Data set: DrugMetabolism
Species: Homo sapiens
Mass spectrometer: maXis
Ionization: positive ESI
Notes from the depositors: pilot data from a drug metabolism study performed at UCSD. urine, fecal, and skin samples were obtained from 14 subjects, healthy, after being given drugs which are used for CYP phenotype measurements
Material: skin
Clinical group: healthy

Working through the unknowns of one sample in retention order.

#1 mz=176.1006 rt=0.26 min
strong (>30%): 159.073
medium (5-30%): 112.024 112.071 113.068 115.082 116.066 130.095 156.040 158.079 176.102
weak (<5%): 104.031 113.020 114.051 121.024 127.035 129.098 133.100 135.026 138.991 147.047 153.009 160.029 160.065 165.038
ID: Mass differences fit NH3 to 159.073. Low-mass fragments fit 130.095 C5H12N3O+. No formula scored well. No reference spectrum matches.

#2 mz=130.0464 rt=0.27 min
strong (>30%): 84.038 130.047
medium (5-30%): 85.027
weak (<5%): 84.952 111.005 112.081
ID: The ion is C3H9NNaO3+. A better scan would help confirm this.

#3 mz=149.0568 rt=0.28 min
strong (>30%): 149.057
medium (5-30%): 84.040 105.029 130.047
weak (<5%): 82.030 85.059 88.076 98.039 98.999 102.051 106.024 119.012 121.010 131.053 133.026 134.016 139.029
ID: Ion formula probably C7H10NaO2+. A better scan would help confirm this.

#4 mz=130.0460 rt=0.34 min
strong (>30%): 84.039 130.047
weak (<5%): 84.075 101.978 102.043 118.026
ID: Ion formula probably C3H9NNaO3+. A better scan would help confirm this.

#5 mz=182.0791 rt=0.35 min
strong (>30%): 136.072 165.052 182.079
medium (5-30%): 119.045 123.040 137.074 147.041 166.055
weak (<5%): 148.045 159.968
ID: Ion formula probably C9H12NO3+. A better scan would help confirm this.

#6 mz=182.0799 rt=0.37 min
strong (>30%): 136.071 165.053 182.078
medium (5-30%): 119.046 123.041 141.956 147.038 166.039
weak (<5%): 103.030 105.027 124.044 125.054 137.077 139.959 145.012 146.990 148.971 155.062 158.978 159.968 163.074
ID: Mass differences fit NH3 to 165.053. Formula candidates: C7H13NNaO3+ (45% of fragment height). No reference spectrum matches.

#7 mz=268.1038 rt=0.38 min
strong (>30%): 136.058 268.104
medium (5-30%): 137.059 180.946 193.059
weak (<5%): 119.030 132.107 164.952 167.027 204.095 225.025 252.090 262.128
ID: Ion C10H14N5O4+, likely [M+H]+ of C10H13N5O4; structure open.
Annotated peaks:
  193.059 C9H9N2O3+ (loss of CH5N3O)
  268.104 C10H14N5O4+ (precursor)
Possible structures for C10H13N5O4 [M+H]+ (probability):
  Adenosine, Nc1ncnc2c1ncn2C1OC(CO)C(O)C1O 19%
  something else 81%

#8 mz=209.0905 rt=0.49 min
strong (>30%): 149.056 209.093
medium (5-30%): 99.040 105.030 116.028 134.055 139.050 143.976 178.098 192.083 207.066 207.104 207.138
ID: Ion formula probably C10H13N2O3+. A better scan would help confirm this.

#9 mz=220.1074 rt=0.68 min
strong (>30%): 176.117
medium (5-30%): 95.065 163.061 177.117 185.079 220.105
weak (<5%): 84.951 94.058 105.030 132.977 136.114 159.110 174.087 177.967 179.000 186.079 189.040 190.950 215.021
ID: Mass differences fit CO2 to 176.117. Formula candidates: C11H14N3O2+ (31% of fragment height). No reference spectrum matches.

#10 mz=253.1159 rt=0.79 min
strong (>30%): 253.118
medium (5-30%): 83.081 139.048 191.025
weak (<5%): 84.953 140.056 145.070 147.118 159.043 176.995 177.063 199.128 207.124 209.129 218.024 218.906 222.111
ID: Ion formula probably C12H17N2O4+. A better scan would help confirm this.

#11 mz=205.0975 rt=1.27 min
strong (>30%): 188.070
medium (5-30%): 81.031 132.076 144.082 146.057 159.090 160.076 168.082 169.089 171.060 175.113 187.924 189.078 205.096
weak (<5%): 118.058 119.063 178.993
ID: Likely Tryptophan, NC(Cc1c[nH]c2ccccc12)C(=O)O (C11H12N2O2, [M+H]+). A better scan would help confirm this.
Annotated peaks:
  144.082 C10H10N+ (loss of CH3NO2)
  159.090 C10H11N2+ tryptophan immonium
  160.076 C10H10NO+ (loss of CH3NO)
  188.070 C11H10NO2+ (loss of NH3)
  205.096 C11H13N2O2+ (precursor)
Possible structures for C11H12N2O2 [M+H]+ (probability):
  Tryptophan, NC(Cc1c[nH]c2ccccc12)C(=O)O 87%
  something else 13%

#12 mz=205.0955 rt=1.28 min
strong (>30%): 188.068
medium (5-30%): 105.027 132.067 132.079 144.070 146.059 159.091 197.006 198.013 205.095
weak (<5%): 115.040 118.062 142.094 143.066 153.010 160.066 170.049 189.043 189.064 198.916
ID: [M+H]+ of C11H12N2O2; a weak lead is Tryptophan, NC(Cc1c[nH]c2ccccc12)C(=O)O or something close to it.
Annotated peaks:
  132.079 C9H10N+ (loss of C2H3NO2)
  146.059 C9H8NO+ (loss of C2H5NO)
  159.091 C10H11N2+ (loss of CH2O2)
  188.068 C11H10NO2+ (loss of NH3)
  205.095 C11H13N2O2+ (precursor)
Possible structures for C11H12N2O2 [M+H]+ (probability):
  Tryptophan, NC(Cc1c[nH]c2ccccc12)C(=O)O 43%
  2-(1H-indol-3-ylmethylamino)acetic acid, O=C(O)CNCc1c[nH]c2ccccc12 10%
  something else 47%

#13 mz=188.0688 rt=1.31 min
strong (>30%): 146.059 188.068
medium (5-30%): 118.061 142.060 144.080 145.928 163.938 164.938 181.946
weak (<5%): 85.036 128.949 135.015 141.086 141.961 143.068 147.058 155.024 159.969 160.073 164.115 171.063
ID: Ion formula probably C11H10NO2+.
Annotated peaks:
  144.080 C10H10N+ (loss of CO2)
  146.059 C9H8NO+ (loss of C2H2O)
  188.068 C11H10NO2+ (precursor)

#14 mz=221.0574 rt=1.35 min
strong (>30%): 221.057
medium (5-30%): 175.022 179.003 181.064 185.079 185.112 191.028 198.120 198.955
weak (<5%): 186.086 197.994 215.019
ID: The ion is C10H10ClN4+. A better scan would help confirm this.

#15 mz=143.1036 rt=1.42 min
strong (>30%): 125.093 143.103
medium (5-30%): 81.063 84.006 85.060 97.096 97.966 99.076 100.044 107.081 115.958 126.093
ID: Ion formula probably C6H16NaO2+. Another ion of the same compound would help confirm this.
Annotated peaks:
  125.093 C6H14NaO+ (loss of H2O)
  143.103 C6H16NaO2+ (precursor)
